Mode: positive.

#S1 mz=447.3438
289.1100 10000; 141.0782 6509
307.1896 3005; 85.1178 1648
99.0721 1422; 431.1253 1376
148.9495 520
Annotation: Likely formula C28H46O4 ([M+H]+, ion C28H47O4+). Much of the strong signal is not assigned to this ion. Retention 3058 s.

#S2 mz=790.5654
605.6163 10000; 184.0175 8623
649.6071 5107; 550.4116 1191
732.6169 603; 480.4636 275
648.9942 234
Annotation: Ion formula probably C46H81NO7P+. Retention 3099 s.

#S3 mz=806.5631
747.5541 10000 (C44H78NO6P+•); 183.9943 5786
623.5685 1937; 748.5516 1848
746.7080 1031; 788.6294 217
Annotation: Likely formula C46H80NO8P ([M+H]+, ion C46H81NO8P+). This scan alone may not settle the call. Retention 3100 s.

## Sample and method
Source: Mus musculus
MS platform: LTQ Orbitrap Velos Pro
Time: 7 days
Method: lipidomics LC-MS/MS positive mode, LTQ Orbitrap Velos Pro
Material: lung
Project: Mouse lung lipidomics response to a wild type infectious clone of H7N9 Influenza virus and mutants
